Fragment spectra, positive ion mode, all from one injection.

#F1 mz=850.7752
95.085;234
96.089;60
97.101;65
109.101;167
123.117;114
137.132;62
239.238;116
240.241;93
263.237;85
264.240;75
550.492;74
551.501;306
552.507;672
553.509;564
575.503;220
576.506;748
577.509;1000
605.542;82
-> Ion formula C53H102NO6+; adduct and structure open. What was isolated is the M+2 isotope of that ion. Retention time: 27.9 min.

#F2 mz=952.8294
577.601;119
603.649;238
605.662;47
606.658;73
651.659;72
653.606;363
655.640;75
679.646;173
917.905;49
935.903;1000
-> Tentative composition C61H110NO6+. Some main peaks are unassigned, so the spectrum may be mixed. Retention time: 28.0 min.

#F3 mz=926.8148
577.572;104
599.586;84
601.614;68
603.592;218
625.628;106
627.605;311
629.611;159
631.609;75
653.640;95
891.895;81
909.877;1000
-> Ion formula C59H108NO6+; adduct and structure open. This scan alone may not settle the call. Some main peaks are unassigned, so the spectrum may be mixed. Retention time: 27.9 min.

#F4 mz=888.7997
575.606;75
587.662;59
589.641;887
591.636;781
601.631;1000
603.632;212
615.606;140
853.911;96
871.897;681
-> Tentative composition C56H106NO6+. Retention time: 28.1 min.

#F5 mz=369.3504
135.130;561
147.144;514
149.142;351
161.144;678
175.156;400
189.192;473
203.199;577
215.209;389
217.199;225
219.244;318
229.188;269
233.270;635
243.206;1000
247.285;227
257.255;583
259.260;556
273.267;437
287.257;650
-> Tentative composition C27H45+. This scan alone may not settle the call. Some main peaks are unassigned, so the spectrum may be mixed. Retention time: 28.2 min.

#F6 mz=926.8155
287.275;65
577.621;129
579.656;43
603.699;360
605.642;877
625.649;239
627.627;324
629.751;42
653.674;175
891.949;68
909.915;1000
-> Ion formula C59H108NO6+; adduct and structure open. Retention time: 28.1 min.

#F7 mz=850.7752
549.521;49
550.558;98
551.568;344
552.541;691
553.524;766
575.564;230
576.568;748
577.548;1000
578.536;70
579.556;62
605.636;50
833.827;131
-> Ion formula C53H102NO6+; adduct and structure open. What was isolated is the M+2 isotope of that ion. Retention time: 27.9 min.

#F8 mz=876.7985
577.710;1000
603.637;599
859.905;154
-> Tentative composition C55H106NO6+. This scan alone may not settle the call. Retention time: 28.1 min.

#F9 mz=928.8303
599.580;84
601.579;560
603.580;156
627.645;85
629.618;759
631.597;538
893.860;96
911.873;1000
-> Ion formula C59H110NO6+; adduct and structure open. This scan alone may not settle the call. Retention time: 28.3 min.

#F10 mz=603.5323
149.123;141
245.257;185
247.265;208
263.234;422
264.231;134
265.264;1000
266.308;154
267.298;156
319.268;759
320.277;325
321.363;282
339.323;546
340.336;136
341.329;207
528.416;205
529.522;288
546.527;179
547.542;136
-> Tentative composition C39H71O4+. This scan alone may not settle the call. Retention time: 27.9 min.

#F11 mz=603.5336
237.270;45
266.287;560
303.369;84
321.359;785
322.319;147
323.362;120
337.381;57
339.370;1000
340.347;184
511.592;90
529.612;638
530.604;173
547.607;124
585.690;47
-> Ion formula C39H71O4+; adduct and structure open. This scan alone may not settle the call. Retention time: 28.2 min.

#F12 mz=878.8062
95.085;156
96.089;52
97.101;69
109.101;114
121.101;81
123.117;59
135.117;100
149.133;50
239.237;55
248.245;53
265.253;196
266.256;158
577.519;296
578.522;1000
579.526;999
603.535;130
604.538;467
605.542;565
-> Tentative composition C55H106NO6+. What was isolated is the M+2 isotope of that ion. Retention time: 28.2 min.

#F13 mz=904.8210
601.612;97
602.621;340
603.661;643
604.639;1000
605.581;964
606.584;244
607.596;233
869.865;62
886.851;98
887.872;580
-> Tentative composition C57H108NO6+. What was isolated is the M+2 isotope of that ion. Retention time: 28.3 min.

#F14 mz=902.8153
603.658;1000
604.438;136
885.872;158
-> Ion formula C57H108NO6+; adduct and structure open. Retention time: 28.1 min.

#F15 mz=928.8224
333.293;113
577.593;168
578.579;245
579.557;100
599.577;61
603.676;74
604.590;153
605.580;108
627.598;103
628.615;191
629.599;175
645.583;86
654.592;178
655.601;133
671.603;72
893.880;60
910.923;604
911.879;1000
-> Ion formula C59H108NO6+; adduct and structure open. What was isolated is the M+2 isotope of that ion. Retention time: 28.0 min.

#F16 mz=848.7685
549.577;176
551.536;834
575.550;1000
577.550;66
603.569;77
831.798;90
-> Tentative composition C53H102NO6+. Retention time: 27.8 min.

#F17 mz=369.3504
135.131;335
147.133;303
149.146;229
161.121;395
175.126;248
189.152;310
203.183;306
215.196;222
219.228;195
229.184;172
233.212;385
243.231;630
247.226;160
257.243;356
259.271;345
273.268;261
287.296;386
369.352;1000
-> Ion formula C27H45+; adduct and structure open. This scan alone may not settle the call. Some main peaks are unassigned, so the spectrum may be mixed. Retention time: 28.0 min.

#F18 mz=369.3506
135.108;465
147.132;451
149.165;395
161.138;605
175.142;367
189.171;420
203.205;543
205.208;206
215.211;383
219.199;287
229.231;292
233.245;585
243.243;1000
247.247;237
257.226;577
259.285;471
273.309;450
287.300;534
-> Tentative composition C27H45+. This scan alone may not settle the call. Some main peaks are unassigned, so the spectrum may be mixed. Retention time: 28.1 min.

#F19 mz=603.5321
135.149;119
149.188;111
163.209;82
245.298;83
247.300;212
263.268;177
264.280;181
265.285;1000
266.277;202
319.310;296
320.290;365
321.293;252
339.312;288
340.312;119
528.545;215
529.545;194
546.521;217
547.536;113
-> Tentative composition C39H71O4+. This scan alone may not settle the call. Retention time: 27.8 min.

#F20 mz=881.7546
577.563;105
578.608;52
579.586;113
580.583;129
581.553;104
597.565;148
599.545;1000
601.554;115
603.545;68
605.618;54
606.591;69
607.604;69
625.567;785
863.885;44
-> Ion formula C55H102NaO6+; adduct and structure open. This scan alone may not settle the call. Retention time: 28.3 min.

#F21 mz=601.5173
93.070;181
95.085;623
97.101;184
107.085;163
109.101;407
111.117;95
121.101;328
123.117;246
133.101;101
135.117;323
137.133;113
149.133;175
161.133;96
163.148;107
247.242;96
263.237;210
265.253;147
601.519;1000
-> Tentative composition C39H69O4+. Retention time: 27.9 min.
Peak formulas, by exact mass: 601.519: C39H69O4+ precursor; 265.253: C18H33O+; 263.237: C18H31O+; 247.242: C18H31+; 163.148: C12H19+; 161.133: C12H17+; 149.133: C11H17+; 137.133: C10H17+; 135.117: C10H15+; 133.101: C10H13+; 123.117: C9H15+; 121.101: C9H13+; 111.117: C8H15+; 109.101: C8H13+; 107.085: C8H11+; 97.101: C7H13+; 95.085: C7H11+; 93.070: C7H9+

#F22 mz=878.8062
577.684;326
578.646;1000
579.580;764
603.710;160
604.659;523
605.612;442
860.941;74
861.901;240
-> Tentative composition C55H106NO6+. What was isolated is the M+2 isotope of that ion. Retention time: 28.2 min.

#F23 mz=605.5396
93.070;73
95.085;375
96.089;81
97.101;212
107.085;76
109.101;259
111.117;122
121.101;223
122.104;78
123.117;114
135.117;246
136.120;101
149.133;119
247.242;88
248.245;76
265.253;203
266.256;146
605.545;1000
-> Candidate ion formulas, none certain: C41H69N2O+, score 0.20. By mass alone: 149.133 C11H17+, 135.117 C10H15+, 123.117 C9H15+, 121.101 C9H13+, 111.117 C8H15+, 109.101 C8H13+, 107.085 C8H11+, 97.101 C7H13+, 95.085 C7H11+, 93.070 C7H9+. Retention time: 28.2 min.

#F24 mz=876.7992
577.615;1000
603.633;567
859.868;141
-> Ion formula C55H106NO6+; adduct and structure open. This scan alone may not settle the call. Retention time: 28.2 min.

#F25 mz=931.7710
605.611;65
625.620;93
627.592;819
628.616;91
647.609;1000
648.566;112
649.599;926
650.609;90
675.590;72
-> Likely formula C59H104O6 ([M+Na]+, ion C59H104NaO6+). Likely class: Glycerolipids. This scan alone may not settle the call. Retention time: 28.1 min.
Peak formulas, by exact mass: 627.592: C39H79O5+

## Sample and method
Species: Homo sapiens
MS platform: LTQ Velos ETD
Material: blood plasma
Method: LC-MS/MS lipidomics positive mode
Clinical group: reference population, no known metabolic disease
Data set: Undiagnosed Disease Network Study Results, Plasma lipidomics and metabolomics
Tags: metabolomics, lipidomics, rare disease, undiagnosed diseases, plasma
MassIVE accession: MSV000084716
